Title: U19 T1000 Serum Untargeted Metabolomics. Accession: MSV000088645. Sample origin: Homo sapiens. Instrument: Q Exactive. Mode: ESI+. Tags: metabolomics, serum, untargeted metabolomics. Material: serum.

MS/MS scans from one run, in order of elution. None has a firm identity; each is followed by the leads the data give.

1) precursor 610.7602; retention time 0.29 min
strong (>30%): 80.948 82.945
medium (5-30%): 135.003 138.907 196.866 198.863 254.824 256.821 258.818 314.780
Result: Likely inorganic or metal-containing ion. Estimated probability 0.80.

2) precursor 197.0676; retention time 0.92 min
strong (>30%): 140.046 [C5H6N3O2+] 197.067 [C7H9N4O3+ (precursor)]
medium (5-30%): 106.992 125.003 126.955 133.106 158.056 [C5H8N3O3+] 174.985
weak (<5%): 158.003 173.921
Result: Tentatively 1,7-dimethyluric acid, Cn1c(=O)[nH]c2[nH]c(=O)n(C)c2c1=O (C7H8N4O3, [M+H]+). This scan alone may not settle the call. Estimated probability 0.56.
Structure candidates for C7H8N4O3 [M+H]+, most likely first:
- 1,7-dimethyluric acid, Cn1c(=O)[nH]c2[nH]c(=O)n(C)c2c1=O, p=56%
- something else, p=44%

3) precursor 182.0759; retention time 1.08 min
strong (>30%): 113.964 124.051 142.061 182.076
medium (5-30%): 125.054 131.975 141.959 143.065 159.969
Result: Tentatively Theophylline, Cn1c(=O)c2[nH]cnc2n(C)c1=O (C7H8N4O2, [M+H]+). What was isolated is the M+1 isotope of that ion. Estimated probability 0.70.

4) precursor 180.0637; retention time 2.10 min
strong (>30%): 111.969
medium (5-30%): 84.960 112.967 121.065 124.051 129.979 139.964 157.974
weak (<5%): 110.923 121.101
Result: By mass alone: 124.051 C5H6N3O+.

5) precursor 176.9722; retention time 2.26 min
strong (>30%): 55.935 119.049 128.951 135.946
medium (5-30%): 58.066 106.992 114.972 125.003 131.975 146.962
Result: Probably not a sample metabolite as such: iron adduct ion, FeC3H7NO4+. Estimated probability 0.95.

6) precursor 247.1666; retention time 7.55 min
strong (>30%): 124.087 [C6H10N3+] 137.083 [C6H9N4+] 161.082 [C8H9N4+] 179.093
medium (5-30%): 95.060 [C5H7N2+] 107.967 179.100 202.109 [C10H12N5+] 205.120 [C9H13N6+] 220.119
Result: Ion formula probably C12H19N6+. This scan alone may not settle the call. Estimated probability 0.84.

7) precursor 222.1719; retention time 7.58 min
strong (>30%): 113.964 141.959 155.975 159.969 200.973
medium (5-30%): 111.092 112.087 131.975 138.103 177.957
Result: Ion formula probably C11H20N5+. The call may need more than this one scan. Much of the strong signal is not assigned to this ion.
